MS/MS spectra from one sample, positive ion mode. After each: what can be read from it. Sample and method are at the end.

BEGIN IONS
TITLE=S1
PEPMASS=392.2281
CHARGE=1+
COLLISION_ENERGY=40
113.060 100 C6H9O2+
69.034 11 C4H5O+
END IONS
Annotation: [M+NH4]+ of C18H30O8; a weak lead is C=C(C)C(=O)OCCOCCOCCOCCOCCOC(=O)C(=C)C or something close to it. Confidence 0.52. RT = 2.3 min.
Candidates for C18H30O8 [M+NH4]+, with the chance of each: C=C(C)C(=O)OCCOCCOCCOCCOCCOC(=O)C(=C)C 0.37 | none of these 0.63

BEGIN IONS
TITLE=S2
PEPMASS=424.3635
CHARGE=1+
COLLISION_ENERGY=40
301.780 32
239.151 38 C10H23O6+
225.003 18
207.957 14
133.087 19
89.060 33
88.113 100
END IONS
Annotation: Ion formula probably C22H50NO6+. Likely class: Organooxygen compounds. Confidence 0.89. RT = 2.3 min

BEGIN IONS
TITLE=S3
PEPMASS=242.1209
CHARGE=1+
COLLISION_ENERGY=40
242.121 100 C12H20NO2S+ (precursor)
214.091 5 C10H16NO2S+
135.176 4
106.066 72 C7H8N+
74.099 4
73.881 4
61.979 4
59.909 5
END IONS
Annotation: C12H20NO2S+; most likely C12H19NO2S as [M+H]+. No structure assigned. A better scan would help confirm this. Confidence 0.90. RT = 2.2 min

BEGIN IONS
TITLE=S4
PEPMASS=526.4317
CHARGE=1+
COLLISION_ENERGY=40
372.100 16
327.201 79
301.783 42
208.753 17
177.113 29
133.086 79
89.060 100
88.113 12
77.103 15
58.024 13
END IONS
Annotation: C27H60NO8+; most likely C27H56O8 as [M+NH4]+. No structure assigned. A better scan would help confirm this. Confidence 0.83. RT = 2.2 min.
Candidates for C27H56O8 [M+NH4]+, with the chance of each: CCCCCCCCCCCCCOCCOCCOCCOCCOCCOCCOCCO 0.21 | CCCCCCCCCCCC(C)OCCOCCOCCOCCOCCOCCOCCO (in silico) 0.05 | none of these 0.74

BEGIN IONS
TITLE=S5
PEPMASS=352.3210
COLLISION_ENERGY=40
352.320 31 C22H42NO2+ (precursor)
335.294 100
301.813 26
301.774 26
271.190 13
197.144 16
109.102 20 C8H13+
99.028 13
95.086 45 C7H11+
93.071 14 C7H9+
83.086 29 C6H11+
81.071 62 C6H9+
69.071 27 C5H9+
67.055 46 C5H7+
55.055 30 C4H7+
END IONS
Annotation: The ion is C22H42NO2+. Confidence 0.99. RT = 2.2 min

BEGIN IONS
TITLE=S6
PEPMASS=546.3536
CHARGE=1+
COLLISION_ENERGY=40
546.355 28 C26H54NNaO7P+ (precursor)
487.279 45
354.261 5
301.791 14
146.983 17 C2H5NaO4P+
104.108 100 C5H14NO+
86.097 27 C5H12N+
END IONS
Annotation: Tentatively the lipid LPC 18:0 (C26H54NO7P, [M+Na]+). Confidence 0.62. RT = 2.3 min

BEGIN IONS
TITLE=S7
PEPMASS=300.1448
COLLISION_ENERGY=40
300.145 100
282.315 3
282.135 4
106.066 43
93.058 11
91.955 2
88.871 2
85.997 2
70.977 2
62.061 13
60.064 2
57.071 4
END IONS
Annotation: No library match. Candidate ion formulas, none certain: C14H22NO6+ (59% of fragment height). If right, neutral C14H21NO6, [M+H]+. If C14H22NO6+: peaks explained: 282.135 C14H20NO5+, 106.066 C7H8N+, 62.061 C2H8NO+, 57.071 C4H9+. RT = 2.2 min

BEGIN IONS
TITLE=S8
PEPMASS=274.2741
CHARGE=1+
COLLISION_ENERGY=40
274.275 100 C16H36NO2+ (precursor)
106.087 10 C4H12NO2+
88.077 13 C4H10NO+
70.066 10 C4H8N+
60.996 4
57.071 7 C4H9+
END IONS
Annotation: [M+H]+ of C16H35NO2; a weak lead is Lauryldiethanolamine, CCCCCCCCCCCCN(CCO)CCO or something close to it. Confidence 0.52. RT = 2.3 min.
Candidates, with the chance of each: Palmitic acid, CCCCCCCCCCCCCCCC(=O)O as [M+NH4]+ 0.30 | Lauryldiethanolamine, CCCCCCCCCCCCN(CCO)CCO as [M+H]+ 0.30 | none of these 0.40

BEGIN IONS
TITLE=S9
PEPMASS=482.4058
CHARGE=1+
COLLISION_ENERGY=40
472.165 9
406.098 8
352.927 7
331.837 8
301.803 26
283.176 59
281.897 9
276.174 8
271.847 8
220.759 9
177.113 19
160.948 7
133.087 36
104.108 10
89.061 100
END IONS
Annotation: C25H56NO7+; most likely C25H52O7 as [M+NH4]+. No structure assigned. Confidence 0.72. RT = 2.2 min.
Candidates for C25H52O7 [M+NH4]+, with the chance of each: CCCCCCCCCCCCCOCCOCCOCCOCCOCCOCCO 0.12 | CCCCCCCCCCCC(C)OCCOCCOCCOCCOCCOCCO (in silico) 0.06 | CCCCCCCC(CCCCC)OCCOCCOCCOCCOCCOCCO 0.04 | none of these 0.78

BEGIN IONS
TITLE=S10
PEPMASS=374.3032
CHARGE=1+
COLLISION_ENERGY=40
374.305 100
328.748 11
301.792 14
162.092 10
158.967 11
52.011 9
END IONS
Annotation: The ion is C22H41NNaO2+. Another ion of the same compound would help confirm this. RT = 2.2 min

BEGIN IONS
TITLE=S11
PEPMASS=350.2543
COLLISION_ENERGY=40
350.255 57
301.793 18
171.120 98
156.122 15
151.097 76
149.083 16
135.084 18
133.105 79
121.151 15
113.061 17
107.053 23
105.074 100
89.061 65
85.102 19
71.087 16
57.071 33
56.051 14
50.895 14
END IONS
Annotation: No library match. No confident formula. Low-mass fragments fit 149.083 C7H9N4+, 113.061 C6H9O2+, 89.061 C4H9O2+, 85.102 C6H13+, 71.087 C5H11+. The spectrum may be mixed. RT = 2.3 min

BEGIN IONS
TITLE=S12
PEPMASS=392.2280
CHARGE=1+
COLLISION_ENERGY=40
301.783 5
113.060 100 C6H9O2+
69.034 12 C4H5O+
END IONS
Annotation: [M+NH4]+ of C18H30O8; a weak lead is C=C(C)C(=O)OCCOCCOCCOCCOCCOC(=O)C(=C)C or something close to it. Confidence 0.52. RT = 2.2 min.
Candidates for C18H30O8 [M+NH4]+, with the chance of each: C=C(C)C(=O)OCCOCCOCCOCCOCCOC(=O)C(=C)C 0.37 | none of these 0.63

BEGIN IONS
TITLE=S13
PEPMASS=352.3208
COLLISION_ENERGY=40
352.323 22 C22H42NO2+ (precursor)
335.296 100
301.799 54
123.117 22 C9H15+
116.961 16
109.102 45 C8H13+
95.086 87 C7H11+
81.071 84 C6H9+
69.071 30 C5H9+
68.020 16
67.055 59 C5H7+
57.071 49 C4H9+
56.948 15
55.055 18 C4H7+
END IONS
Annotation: The ion is C22H42NO2+. Likely class: Fatty Acyls. Confidence 1.00. RT = 2.3 min

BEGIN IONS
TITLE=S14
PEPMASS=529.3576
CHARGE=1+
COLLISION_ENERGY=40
408.295 10 C24H42NO2S+
301.788 5
126.038 13 C6H8NS+
122.072 100 C6H8N3+
81.046 11 C4H5N2+
END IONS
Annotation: C30H49N4O2S+; most likely C30H49N4O2S as [M]+. No structure assigned. Likely class: Diazines. Confidence 0.85. RT = 2.3 min.
Candidates for C30H49N4O2S [M]+, with the chance of each: CCCCCCCCC=CCCCCCCCC(=O)OCCc1sc[n+](Cc2cnc(C)nc2N)c1C (in silico) 0.14 | none of these 0.86

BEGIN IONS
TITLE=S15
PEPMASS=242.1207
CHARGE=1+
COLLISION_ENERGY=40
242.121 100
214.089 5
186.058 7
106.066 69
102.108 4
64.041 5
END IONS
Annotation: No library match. Candidate ion formulas, none certain: C12H20NO2S+ (48% of fragment height). Low-mass fragments fit 106.066 C7H8N+. RT = 2.3 min

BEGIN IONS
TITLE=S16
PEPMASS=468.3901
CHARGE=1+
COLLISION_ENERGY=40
301.784 38
283.176 50 C12H27O7+
133.086 25
89.061 100
END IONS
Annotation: Ion formula probably C24H54NO7+. Confidence 0.64. RT = 2.2 min.
Candidates for C24H50O7 [M+NH4]+, with the chance of each: Hexaethylene glycol monododecyl ether, CCCCCCCCCCCCOCCOCCOCCOCCOCCOCCO 0.35 | none of these 0.65

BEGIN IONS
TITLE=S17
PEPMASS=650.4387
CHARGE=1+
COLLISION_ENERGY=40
301.790 4
184.074 100 C5H15NO4P+
125.000 18 C2H6O4P+
86.097 30 C5H12N+
60.082 5 C3H10N+
END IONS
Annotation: Likely the lipid PC 25:1;O (C33H65NO9P, [M]+). Confidence 0.70. RT = 2.3 min

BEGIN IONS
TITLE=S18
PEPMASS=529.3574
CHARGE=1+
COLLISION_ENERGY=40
408.296 13 C24H42NO2S+
301.810 9
301.775 11
272.974 8
216.939 7
126.038 13 C6H8NS+
122.072 100 C6H8N3+
81.046 8 C4H5N2+
END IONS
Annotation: C30H49N4O2S+; most likely C30H49N4O2S as [M]+. No structure assigned. Confidence 0.84. RT = 2.3 min.
Candidates for C30H49N4O2S [M]+, with the chance of each: CCCCCCCCC=CCCCCCCCC(=O)OCCc1sc[n+](Cc2cnc(C)nc2N)c1C (in silico) 0.14 | none of these 0.86

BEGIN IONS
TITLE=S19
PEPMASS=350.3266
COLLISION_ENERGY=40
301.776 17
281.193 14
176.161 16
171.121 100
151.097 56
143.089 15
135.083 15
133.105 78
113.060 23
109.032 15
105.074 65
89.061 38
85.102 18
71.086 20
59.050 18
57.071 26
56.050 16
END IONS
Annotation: The ion is C19H44NO4+. Much of the strong signal is not assigned to this ion. RT = 2.3 min

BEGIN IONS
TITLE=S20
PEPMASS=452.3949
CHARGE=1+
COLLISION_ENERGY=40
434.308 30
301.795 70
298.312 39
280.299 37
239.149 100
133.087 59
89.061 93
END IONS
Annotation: C24H54NO6+; most likely C24H50O6 as [M+NH4]+. No structure assigned. RT = 2.2 min

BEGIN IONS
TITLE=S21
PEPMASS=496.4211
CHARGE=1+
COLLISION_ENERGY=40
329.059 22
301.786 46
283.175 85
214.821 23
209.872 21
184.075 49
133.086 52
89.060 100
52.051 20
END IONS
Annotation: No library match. No confident formula. Low-mass fragments fit 133.086 C6H13O3+, 89.060 C4H9O2+. RT = 2.4 min

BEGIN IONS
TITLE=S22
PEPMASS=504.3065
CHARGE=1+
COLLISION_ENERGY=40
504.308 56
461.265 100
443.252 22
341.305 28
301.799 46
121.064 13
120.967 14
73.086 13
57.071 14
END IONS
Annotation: The ion is C23H48NNaO7P+. A better scan would help confirm this. RT = 2.3 min

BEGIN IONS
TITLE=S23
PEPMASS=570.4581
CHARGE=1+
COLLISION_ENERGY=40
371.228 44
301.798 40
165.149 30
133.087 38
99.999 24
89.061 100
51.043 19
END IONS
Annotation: Ion formula probably C29H64NO9+. RT = 2.2 min

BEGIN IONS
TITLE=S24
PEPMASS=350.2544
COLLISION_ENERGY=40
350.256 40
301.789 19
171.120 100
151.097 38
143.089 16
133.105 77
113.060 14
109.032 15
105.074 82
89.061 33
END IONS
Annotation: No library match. No confident formula. Low-mass fragments fit 113.060 C6H9O2+, 89.061 C4H9O2+. RT = 2.2 min

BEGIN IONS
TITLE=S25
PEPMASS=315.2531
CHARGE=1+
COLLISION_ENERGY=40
301.797 38
274.283 23
259.192 41 C14H27O4+
203.129 100 C10H19O4+
139.113 57 C9H15O+
121.102 40 C9H13+
95.087 29 C7H11+
69.071 43 C5H9+
END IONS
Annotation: [M+H]+ of C18H34O4; best candidate, uncertain: Dibutyl sebacate, CCCCOC(=O)CCCCCCCCC(=O)OCCCC. Likely class: Fatty Acyls. Confidence 0.66. RT = 2.2 min.
Candidates for C18H34O4 [M+H]+, with the chance of each: Dibutyl sebacate, CCCCOC(=O)CCCCCCCCC(=O)OCCCC 0.66 | 1-O-butyl 10-O-(2-methylpropyl) decanedioate, CCCCOC(=O)CCCCCCCCC(=O)OCC(C)C 0.04 | none of these 0.30

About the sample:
Organism or sample type: Homo sapiens
MS platform: Thermo Q Exactive HF hybrid Orbitrap
Strain: A549
Material: A549 cells
Treatment: mock infection (DMEM only)
Time: 4 days
Study: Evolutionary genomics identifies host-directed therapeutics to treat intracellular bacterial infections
